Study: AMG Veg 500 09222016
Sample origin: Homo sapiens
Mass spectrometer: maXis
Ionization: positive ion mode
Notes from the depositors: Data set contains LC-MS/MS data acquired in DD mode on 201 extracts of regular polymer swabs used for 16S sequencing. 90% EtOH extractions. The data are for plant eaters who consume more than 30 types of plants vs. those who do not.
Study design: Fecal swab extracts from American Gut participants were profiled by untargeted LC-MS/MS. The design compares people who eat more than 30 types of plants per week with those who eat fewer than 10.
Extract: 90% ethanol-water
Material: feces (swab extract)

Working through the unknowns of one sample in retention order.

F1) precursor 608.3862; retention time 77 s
89.0599 (62) C4H9O2+ from *CCOCCO,
90.0611 (8),
133.0854 (71) C6H13O3+ from *CCOCCOCCO,
134.0881 (8),
175.0932 (9),
177.1118 (50) C8H17O4+ from *CCOCCOCCOCCO,
221.1364 (20),
283.1769 (8),
371.2236 (7),
459.2783 (8) C20H43O11+ from *OCCOCCOCCOCCOCCOCCOCCOCCOCCOCCO,
503.3037 (7) C22H47O12+ from *OCCOCCOCCOCCOCCOCCOCCOCCOCCOCCOCCO,
591.3599 (100) C26H55O14+ (loss of NH3),
592.3629 (28),
608.3827 (46) C26H58NO14+ precursor
Annotation: [M+NH4]+ of C26H54O14, probably HO-PEG13-OH, OCCOCCOCCOCCOCCOCCOCCOCCOCCOCCOCCOCCOCCO. Estimated probability 0.86.
Possible structures for C26H54O14 [M+NH4]+ (probability): HO-PEG13-OH, OCCOCCOCCOCCOCCOCCOCCOCCOCCOCCOCCOCCOCCO (0.86); none of these (0.14)

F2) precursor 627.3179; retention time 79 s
87.0425 (2),
134.0878 (2),
184.0195 (2),
226.7816 (3),
257.1265 (2) C15H17N2O2+,
295.1808 (4) C19H23N2O+,
383.0276 (2),
424.8953 (2),
451.2229 (3) C26H31N2O5+,
555.4901 (3),
569.3126 (21) C34H41N4O4+ (loss of C2H2O2),
570.5384 (2),
598.6404 (2),
627.3195 (100) C36H43N4O6+ precursor
Annotation: Tentative composition C36H43N4O6+. Estimated probability 0.55.

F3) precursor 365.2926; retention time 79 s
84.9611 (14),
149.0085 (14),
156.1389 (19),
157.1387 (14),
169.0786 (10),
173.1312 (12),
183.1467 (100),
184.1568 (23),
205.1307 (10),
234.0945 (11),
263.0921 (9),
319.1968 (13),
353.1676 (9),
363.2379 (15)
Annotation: Tentative composition C20H37N4O2+. A better scan would help confirm this. Some main peaks are unassigned, so the spectrum may be mixed.

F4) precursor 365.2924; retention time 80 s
100.0729 (10),
136.9326 (9),
156.1371 (100) C9H18NO+,
157.1375 (9),
171.8601 (10),
183.1486 (72) C10H19N2O+,
184.1491 (13),
207.1110 (8),
233.0772 (8),
263.8690 (9),
297.1020 (8),
319.8361 (10),
337.2021 (25),
357.7040 (10)
Annotation: Tentative composition C20H37N4O2+. A better scan would help confirm this. Estimated probability 0.90.

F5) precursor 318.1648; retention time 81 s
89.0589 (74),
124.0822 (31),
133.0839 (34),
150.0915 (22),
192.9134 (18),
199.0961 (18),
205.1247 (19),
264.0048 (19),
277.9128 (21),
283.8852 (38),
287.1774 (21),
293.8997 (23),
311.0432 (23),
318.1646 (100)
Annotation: Small ions: 150.0915 C9H12NO+, 89.0589 C4H9O2+. Possible markers: 89.0589 (polyethylene glycol unit).

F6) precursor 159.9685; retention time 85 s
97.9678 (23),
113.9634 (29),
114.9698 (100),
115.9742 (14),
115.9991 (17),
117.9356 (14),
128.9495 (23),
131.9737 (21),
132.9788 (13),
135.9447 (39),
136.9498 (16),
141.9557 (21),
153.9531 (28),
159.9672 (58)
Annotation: Likely inorganic or metal-containing ion. Estimated probability 0.80.

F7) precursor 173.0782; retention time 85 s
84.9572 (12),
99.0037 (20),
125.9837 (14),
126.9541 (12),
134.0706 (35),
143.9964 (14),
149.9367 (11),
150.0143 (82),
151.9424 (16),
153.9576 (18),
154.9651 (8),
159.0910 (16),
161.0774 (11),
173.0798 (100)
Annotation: Small ions: 134.0706 C7H8N3+.

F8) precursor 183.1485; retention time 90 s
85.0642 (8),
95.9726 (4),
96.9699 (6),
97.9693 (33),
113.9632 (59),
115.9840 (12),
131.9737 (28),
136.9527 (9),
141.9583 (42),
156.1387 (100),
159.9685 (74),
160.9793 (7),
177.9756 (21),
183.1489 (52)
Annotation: Likely formula C10H18N2O ([M+H]+, ion C10H19N2O+). Some main peaks are unassigned, so the spectrum may be mixed.
